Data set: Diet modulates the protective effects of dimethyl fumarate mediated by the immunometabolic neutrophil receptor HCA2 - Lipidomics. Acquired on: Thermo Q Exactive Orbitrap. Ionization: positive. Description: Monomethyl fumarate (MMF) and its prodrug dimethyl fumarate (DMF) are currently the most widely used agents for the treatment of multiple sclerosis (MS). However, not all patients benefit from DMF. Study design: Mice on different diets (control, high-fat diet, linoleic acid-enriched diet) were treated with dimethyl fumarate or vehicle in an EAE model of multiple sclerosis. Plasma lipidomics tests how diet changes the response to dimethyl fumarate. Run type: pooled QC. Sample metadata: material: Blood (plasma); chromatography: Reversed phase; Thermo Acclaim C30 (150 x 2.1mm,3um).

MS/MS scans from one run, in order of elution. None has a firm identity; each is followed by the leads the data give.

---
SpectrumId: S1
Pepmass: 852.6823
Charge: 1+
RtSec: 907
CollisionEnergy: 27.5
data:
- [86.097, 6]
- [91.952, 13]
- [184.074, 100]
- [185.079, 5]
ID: Main product ions: 184.074 C5H15NO4P+, 86.097 C5H12N+. Likely formula C50H94NO7P ([M+H]+, ion C50H95NO7P+). Confidence 0.82.

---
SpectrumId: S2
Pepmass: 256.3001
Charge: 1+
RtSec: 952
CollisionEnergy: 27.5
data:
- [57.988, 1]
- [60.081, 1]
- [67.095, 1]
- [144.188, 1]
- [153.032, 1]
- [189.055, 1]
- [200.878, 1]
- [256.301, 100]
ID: Ion formula probably C17H38N+.

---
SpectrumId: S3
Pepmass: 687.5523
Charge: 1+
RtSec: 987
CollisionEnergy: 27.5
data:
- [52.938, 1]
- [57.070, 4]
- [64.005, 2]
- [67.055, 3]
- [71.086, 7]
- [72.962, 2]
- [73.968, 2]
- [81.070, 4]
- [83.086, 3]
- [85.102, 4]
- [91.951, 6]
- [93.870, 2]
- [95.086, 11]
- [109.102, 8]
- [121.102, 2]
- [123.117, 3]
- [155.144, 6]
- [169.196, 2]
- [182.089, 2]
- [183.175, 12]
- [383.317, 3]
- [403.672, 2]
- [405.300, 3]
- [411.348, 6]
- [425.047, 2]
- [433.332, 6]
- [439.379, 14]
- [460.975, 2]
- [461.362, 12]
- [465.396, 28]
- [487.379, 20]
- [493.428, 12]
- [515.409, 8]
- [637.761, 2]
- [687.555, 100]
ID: Likely formula C41H76O6 ([M+Na]+, ion C41H76NaO6+). Likely class: Glycerolipids. Confidence 0.94.

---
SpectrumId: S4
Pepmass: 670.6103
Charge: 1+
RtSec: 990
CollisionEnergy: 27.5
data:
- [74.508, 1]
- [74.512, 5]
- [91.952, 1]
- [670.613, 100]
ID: Ion formula C42H81NNaO3+; adduct and structure open. Another ion of the same compound would help confirm this.

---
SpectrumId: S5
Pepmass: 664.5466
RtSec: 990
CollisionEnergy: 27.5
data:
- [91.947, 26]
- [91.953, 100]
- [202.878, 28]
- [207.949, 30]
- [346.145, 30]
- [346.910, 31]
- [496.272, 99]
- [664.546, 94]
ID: Reads as inorganic or metal-containing ion. Confidence 0.65.

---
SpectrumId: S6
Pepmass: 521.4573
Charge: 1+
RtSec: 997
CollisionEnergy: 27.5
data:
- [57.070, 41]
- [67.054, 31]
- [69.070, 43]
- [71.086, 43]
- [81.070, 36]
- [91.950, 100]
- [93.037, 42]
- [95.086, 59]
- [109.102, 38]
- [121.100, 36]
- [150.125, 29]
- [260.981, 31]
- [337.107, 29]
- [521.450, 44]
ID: Ion formula probably C33H61O4+. Confidence 0.81.

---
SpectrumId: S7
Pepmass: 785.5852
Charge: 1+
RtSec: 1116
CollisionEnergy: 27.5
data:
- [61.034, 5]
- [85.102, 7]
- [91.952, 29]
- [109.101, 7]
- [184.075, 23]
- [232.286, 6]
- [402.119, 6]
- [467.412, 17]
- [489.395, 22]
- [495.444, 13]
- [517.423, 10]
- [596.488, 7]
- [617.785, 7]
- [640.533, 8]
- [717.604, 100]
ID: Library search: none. Formula: undetermined. Small ions: 109.101 C8H13+, 85.102 C6H13+.

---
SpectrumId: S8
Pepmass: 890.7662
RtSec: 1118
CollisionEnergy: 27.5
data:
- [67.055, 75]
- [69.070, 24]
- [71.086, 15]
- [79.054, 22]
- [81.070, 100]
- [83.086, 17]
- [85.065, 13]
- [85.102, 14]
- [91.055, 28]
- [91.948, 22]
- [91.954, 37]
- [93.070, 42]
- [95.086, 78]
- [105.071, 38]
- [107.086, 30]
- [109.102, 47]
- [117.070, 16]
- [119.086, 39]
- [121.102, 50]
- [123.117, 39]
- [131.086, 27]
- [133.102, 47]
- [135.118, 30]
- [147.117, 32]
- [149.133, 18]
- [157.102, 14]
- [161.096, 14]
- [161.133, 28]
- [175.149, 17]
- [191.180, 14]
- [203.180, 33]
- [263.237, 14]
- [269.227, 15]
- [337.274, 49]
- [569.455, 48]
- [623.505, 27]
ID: Ion formula probably C55H102NO7+. The selected precursor is its M+2 isotope peak. Confidence 0.54. The spectrum may be mixed.

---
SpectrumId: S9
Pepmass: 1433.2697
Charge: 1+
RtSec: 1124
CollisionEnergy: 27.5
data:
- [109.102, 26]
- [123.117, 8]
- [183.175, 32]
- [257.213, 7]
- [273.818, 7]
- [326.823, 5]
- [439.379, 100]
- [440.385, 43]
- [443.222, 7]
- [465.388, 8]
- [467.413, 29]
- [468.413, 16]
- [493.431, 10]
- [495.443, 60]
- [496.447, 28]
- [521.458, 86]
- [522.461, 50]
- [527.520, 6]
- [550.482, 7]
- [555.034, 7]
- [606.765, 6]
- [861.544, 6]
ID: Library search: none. Formula: undetermined. Small ions: 123.117 C9H15+, 109.102 C8H13+.

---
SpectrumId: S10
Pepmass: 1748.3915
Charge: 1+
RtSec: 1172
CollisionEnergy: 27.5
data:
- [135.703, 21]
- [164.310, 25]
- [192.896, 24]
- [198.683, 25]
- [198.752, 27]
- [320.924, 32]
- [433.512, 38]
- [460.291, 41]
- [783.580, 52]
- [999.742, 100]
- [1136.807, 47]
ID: Ion formula probably C112H188NaO12+. Another ion of the same compound would help confirm this. Much of the strong signal is not assigned to this ion.

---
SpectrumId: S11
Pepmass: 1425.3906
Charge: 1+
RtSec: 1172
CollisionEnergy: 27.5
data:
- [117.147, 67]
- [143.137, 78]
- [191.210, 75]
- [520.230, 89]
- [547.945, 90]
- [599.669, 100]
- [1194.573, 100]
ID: Reads as siloxane background ion. A better scan would help confirm this. Confidence 0.93.

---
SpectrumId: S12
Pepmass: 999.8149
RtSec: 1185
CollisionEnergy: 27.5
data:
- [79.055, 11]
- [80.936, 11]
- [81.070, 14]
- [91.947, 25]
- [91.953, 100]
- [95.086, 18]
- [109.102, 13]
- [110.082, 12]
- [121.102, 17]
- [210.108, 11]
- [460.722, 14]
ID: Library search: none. Formula: undetermined. Small ions: 121.102 C9H13+, 109.102 C8H13+, 95.086 C7H11+, 81.070 C6H9+, 79.055 C6H7+.

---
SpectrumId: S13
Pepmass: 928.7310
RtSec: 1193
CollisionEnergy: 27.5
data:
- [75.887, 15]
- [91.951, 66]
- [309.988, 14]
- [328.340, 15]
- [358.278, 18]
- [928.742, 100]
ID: Ion formula probably C58H99NNaO6+. Another ion of the same compound would help confirm this. Much of the strong signal is not assigned to this ion.

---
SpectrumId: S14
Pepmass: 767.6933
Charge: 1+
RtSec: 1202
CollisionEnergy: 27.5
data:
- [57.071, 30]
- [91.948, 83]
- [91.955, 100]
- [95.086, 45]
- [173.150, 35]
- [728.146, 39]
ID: Ion formula probably C47H92NO6+. The selected precursor is its M+1 isotope peak.

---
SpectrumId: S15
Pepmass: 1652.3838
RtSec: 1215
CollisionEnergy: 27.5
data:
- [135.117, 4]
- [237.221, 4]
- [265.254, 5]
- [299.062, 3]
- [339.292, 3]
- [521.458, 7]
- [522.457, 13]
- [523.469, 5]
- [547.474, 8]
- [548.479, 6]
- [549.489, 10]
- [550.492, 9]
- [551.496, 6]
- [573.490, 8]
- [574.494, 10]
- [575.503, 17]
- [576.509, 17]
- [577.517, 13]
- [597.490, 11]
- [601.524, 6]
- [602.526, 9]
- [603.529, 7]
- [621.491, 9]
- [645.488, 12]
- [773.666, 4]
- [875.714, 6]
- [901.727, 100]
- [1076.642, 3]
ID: Ion formula probably C104H188NaO12+. Another ion of the same compound would help confirm this. Much of the strong signal is not assigned to this ion.
